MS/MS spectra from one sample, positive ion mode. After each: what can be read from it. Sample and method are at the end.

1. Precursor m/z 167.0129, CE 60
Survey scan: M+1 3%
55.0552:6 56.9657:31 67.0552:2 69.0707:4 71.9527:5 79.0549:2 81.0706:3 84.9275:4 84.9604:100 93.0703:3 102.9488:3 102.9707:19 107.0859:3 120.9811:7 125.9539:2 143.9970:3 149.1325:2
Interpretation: Reads as calcium adduct ion (CaC5H7N2O2+). It comes off at 293 s.

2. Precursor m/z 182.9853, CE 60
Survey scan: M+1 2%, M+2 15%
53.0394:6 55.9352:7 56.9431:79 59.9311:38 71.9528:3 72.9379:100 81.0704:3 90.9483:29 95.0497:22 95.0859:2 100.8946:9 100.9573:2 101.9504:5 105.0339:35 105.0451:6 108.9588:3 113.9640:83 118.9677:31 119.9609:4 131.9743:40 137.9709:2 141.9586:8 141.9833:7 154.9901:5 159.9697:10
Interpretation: Reads as inorganic or metal-containing ion. It comes off at 301 s.

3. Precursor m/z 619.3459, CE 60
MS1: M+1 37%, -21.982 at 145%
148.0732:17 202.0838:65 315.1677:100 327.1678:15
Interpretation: [M+Na]+ of C33H48N4O6, probably Stercobilinogen, CCC1C(=O)NC(Cc2[nH]c(Cc3[nH]c(CC4NC(=O)C(C)C4CC)c(C)c3CCC(=O)O)c(CCC(=O)O)c2C)C1C. It comes off at 344 s.
Peaks:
327.1678 C14H23N4O5+
315.1677 C13H23N4O5+
Possible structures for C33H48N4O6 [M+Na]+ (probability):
Stercobilinogen, CCC1C(=O)NC(Cc2[nH]c(Cc3[nH]c(CC4NC(=O)C(C)C4CC)c(C)c3CCC(=O)O)c(CCC(=O)O)c2C)C1C: 0.77
none of these: 0.23

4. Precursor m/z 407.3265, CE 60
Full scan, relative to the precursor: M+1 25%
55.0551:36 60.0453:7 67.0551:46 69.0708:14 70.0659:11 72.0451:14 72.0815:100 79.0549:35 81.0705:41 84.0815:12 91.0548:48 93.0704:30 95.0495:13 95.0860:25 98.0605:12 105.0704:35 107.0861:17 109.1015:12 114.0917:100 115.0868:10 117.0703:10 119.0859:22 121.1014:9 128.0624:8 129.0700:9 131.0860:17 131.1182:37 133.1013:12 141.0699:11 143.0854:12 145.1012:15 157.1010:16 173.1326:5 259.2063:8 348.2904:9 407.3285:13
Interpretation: Ranked ion formulas (unconfirmed): C24H43N2O3+, score 0.73. Top candidate: [M+H]+ of C24H42N2O3. Under C24H43N2O3+: fragment formulas: 348.2904 C22H38NO2+, 259.2063 C18H27O+, 173.1326 C13H17+, 157.1010 C12H13+, 145.1012 C11H13+, 143.0854 C11H11+, 141.0699 C11H9+, 133.1013 C10H13+, 131.1182 C6H15N2O+, 131.0860 C10H11+, 129.0700 C10H9+, 121.1014 C9H13+, 119.0859 C9H11+, 117.0703 C9H9+, 115.0868 C5H11N2O+, 114.0917 C6H12NO+, 109.1015 C8H13+, 107.0861 C8H11+, 105.0704 C8H9+, 98.0605 C5H8NO+, 95.0860 C7H11+, 95.0495 C6H7O+, 93.0704 C7H9+, 91.0548 C7H7+, 84.0815 C5H10N+, 81.0705 C6H9+, 79.0549 C6H7+, 72.0815 C4H10N+, 72.0451 C3H6NO+, 70.0659 C4H8N+, 69.0708 C5H9+, 67.0551 C5H7+, 60.0453 C2H6NO+, 55.0551 C4H7+. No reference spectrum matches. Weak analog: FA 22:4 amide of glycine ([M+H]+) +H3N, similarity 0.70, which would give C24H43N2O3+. It comes off at 348 s.

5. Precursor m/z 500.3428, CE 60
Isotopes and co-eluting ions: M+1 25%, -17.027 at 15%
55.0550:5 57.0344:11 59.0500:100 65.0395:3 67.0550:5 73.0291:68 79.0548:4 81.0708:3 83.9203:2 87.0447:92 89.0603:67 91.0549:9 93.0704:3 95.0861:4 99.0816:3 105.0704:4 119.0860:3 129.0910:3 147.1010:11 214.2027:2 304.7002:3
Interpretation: Best ion formula, uncertain: C23H50NO10+. The call may need more than this one scan. It comes off at 323 s.
Peaks:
91.0549 C7H7+
89.0603 C4H9O2+
87.0447 C4H7O2+
73.0291 C3H5O2+
67.0550 C5H7+
59.0500 C3H7O+
57.0344 C3H5O+
55.0550 C4H7+
Possible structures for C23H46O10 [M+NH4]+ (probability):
CCCCCCC(=O)OCCOCCOCCOCCOCCOCCOCCOCCO: 0.27
none of these: 0.73

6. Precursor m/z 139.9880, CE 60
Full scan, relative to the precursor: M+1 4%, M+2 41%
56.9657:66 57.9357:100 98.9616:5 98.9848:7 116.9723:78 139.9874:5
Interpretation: Reads as inorganic or metal-containing ion. It comes off at 317 s.

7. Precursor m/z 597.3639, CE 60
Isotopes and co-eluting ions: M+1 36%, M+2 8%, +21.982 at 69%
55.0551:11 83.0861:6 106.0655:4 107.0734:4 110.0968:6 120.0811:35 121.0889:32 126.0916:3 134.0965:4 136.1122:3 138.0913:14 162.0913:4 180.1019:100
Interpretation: [M+H]+ of C33H48N4O6, probably Stercobilinogen, CCC1C(=O)NC(Cc2[nH]c(Cc3[nH]c(CC4NC(=O)C(C)C4CC)c(C)c3CCC(=O)O)c(CCC(=O)O)c2C)C1C. This ion alone may not settle the call. It comes off at 344 s.
Peaks:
180.1019 C10H14NO2+
162.0913 C10H12NO+
138.0913 C8H12NO+
134.0965 C9H12N+
121.0889 C8H11N+•
120.0811 C8H10N+
110.0968 C7H12N+
106.0655 C7H8N+
83.0861 C6H11+
55.0551 C4H7+

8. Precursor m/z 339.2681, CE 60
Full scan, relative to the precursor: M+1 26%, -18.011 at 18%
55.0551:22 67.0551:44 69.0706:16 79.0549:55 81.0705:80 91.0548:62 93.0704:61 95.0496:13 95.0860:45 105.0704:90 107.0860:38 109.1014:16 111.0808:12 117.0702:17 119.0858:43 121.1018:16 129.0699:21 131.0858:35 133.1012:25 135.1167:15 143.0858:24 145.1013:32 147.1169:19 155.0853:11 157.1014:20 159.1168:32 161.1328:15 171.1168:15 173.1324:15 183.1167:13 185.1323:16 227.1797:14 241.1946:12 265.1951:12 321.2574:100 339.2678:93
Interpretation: Composition C24H35O+; not identified further. It comes off at 340 s.
Peaks:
339.2678 C24H35O+ (precursor)
227.1797 C17H23+
183.1167 C14H15+
173.1324 C13H17+
171.1168 C13H15+
161.1328 C12H17+
159.1168 C12H15+
157.1014 C12H13+
155.0853 C12H11+
147.1169 C11H15+
145.1013 C11H13+
143.0858 C11H11+
135.1167 C10H15+
133.1012 C10H13+
131.0858 C10H11+
129.0699 C10H9+
121.1018 C9H13+
119.0858 C9H11+
117.0702 C9H9+
111.0808 C7H11O+
109.1014 C8H13+
107.0860 C8H11+
105.0704 C8H9+
95.0860 C7H11+
95.0496 C6H7O+
93.0704 C7H9+
91.0548 C7H7+
81.0705 C6H9+
79.0549 C6H7+
69.0706 C5H9+
67.0551 C5H7+
55.0551 C4H7+

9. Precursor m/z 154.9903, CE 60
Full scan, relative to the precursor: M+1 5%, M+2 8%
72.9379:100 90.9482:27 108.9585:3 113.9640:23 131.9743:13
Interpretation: Reads as inorganic or metal-containing ion. It comes off at 290 s.

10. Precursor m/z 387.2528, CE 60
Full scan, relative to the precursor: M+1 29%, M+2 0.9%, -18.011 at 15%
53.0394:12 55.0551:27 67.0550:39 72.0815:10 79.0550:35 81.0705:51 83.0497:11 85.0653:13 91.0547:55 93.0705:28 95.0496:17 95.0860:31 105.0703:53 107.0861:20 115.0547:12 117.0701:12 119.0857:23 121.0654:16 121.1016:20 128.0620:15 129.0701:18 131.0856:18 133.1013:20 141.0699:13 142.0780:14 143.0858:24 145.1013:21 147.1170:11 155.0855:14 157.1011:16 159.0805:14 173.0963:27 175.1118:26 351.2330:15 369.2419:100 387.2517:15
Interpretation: Composition C24H35O4+; not identified further. Likely class: Steroids and steroid derivatives. It comes off at 306 s.
Peaks:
387.2517 C24H35O4+ (precursor)
351.2330 C24H31O2+
175.1118 C12H15O+
173.0963 C12H13O+
159.0805 C11H11O+
157.1011 C12H13+
155.0855 C12H11+
147.1170 C11H15+
145.1013 C11H13+
143.0858 C11H11+
142.0780 C11H10+•
141.0699 C11H9+
133.1013 C10H13+
131.0856 C10H11+
129.0701 C10H9+
128.0620 C10H8+•
121.1016 C9H13+
121.0654 C8H9O+
119.0857 C9H11+
117.0701 C9H9+
115.0547 C9H7+
107.0861 C8H11+
105.0703 C8H9+
95.0860 C7H11+
95.0496 C6H7O+
93.0705 C7H9+
91.0547 C7H7+
85.0653 C5H9O+
83.0497 C5H7O+
81.0705 C6H9+
79.0550 C6H7+
67.0550 C5H7+
55.0551 C4H7+
53.0394 C4H5+

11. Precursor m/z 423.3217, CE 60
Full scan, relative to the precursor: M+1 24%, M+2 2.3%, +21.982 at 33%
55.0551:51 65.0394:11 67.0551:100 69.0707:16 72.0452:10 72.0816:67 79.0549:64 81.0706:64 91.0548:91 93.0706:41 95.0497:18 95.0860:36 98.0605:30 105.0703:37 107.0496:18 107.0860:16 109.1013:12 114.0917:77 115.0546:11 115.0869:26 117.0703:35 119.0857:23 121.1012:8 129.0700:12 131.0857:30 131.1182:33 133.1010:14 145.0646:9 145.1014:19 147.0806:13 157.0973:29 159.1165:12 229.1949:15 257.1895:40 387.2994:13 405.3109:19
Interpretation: Best ion formula, uncertain: C24H43N2O4+. It comes off at 312 s.
Peaks:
157.0973 C7H13N2O2+
147.0806 C10H11O+
145.1014 C11H13+
145.0646 C10H9O+
133.1010 C10H13+
131.1182 C6H15N2O+
131.0857 C10H11+
129.0700 C10H9+
121.1012 C9H13+
119.0857 C9H11+
117.0703 C9H9+
115.0869 C5H11N2O+
115.0546 C9H7+
114.0917 C6H12NO+
109.1013 C8H13+
107.0860 C8H11+
107.0496 C7H7O+
105.0703 C8H9+
98.0605 C5H8NO+
95.0860 C7H11+
95.0497 C6H7O+
93.0706 C7H9+
91.0548 C7H7+
81.0706 C6H9+
79.0549 C6H7+
72.0816 C4H10N+
72.0452 C3H6NO+
69.0707 C5H9+
67.0551 C5H7+
65.0394 C5H5+
55.0551 C4H7+

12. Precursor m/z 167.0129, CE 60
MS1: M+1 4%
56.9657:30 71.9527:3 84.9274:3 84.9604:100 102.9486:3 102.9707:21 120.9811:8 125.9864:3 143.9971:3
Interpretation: Reads as calcium adduct ion (CaC5H7N2O2+). It comes off at 325 s.

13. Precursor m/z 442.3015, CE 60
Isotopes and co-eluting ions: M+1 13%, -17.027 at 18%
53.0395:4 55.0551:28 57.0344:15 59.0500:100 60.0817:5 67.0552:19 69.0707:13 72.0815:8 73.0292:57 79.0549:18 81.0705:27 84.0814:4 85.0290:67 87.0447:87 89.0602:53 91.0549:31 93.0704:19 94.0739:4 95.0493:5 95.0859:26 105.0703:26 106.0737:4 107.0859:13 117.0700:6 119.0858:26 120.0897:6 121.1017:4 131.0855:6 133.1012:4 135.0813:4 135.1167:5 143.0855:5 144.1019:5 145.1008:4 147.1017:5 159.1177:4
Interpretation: Low-mass fragments fit 119.0858 C9H11+, 117.0700 C9H9+, 107.0859 C8H11+, 105.0703 C8H9+, 95.0859 C7H11+, 95.0493 C6H7O+, 93.0704 C7H9+, 91.0549 C7H7+, 89.0602 C4H9O2+, 87.0447 C4H7O2+, 85.0290 C4H5O2+, 81.0705 C6H9+, 79.0549 C6H7+, 73.0292 C3H5O2+, 72.0815 C4H10N+. No formula scored well. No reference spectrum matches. It comes off at 295 s.

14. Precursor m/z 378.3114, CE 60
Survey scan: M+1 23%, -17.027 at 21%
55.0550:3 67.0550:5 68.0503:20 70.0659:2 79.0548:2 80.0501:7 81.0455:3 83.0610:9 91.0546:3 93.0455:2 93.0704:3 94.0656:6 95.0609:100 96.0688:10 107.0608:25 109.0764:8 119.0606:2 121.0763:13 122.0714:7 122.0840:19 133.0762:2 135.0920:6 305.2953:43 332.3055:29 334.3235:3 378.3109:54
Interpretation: Low-mass fragments fit 135.0920 C8H11N2+, 122.0714 C6H8N3+, 121.0763 C7H9N2+, 109.0764 C6H9N2+, 107.0608 C6H7N2+, 95.0609 C5H7N2+, 94.0656 C6H8N+, 83.0610 C4H7N2+, 80.0501 C5H6N+. No formula scored well. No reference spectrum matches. It comes off at 304 s.

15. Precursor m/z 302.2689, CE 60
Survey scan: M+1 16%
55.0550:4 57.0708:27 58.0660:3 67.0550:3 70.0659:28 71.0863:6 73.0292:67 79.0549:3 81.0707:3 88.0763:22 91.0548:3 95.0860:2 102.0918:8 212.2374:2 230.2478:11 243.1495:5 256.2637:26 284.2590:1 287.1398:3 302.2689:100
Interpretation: Ion C17H36NO3+, likely [M+H]+ of C17H35NO3; structure open. It comes off at 293 s.
Peaks:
302.2689 C17H36NO3+ (precursor)
102.0918 C5H12NO+
91.0548 C7H7+
88.0763 C4H10NO+
79.0549 C6H7+
73.0292 C3H5O2+
71.0863 C5H11+
70.0659 C4H8N+
67.0550 C5H7+
58.0660 C3H8N+
57.0708 C4H9+
55.0550 C4H7+

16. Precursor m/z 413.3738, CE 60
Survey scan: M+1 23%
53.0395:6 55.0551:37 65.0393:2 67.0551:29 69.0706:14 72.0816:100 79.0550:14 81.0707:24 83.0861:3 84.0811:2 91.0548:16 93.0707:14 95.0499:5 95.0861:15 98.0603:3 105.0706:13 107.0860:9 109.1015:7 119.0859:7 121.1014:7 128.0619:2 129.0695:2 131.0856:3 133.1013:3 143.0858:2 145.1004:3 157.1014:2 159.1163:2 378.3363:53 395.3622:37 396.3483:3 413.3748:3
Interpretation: Ion C24H49N2O3+, likely [M+H]+ of C24H48N2O3; structure open. It comes off at 312 s.
Peaks:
413.3748 C24H49N2O3+ (precursor)
121.1014 C9H13+
119.0859 C9H11+
109.1015 C8H13+
107.0860 C8H11+
105.0706 C8H9+
95.0861 C7H11+
95.0499 C6H7O+
93.0707 C7H9+
91.0548 C7H7+
81.0707 C6H9+
79.0550 C6H7+
72.0816 C4H10N+
69.0706 C5H9+
67.0551 C5H7+
55.0551 C4H7+
53.0395 C4H5+

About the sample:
Species: Rattus norvegicus
Acquired on: Thermo Q Exactive Orbitrap
Sample metadata: time: 2 weeks; treatment: Rhododendron molle extract; material: feces; health: CCl4-induced liver fibrosis; dose: 0.07875 g/kg body weight; concentration: 0.07875g/kg (body weight)
Data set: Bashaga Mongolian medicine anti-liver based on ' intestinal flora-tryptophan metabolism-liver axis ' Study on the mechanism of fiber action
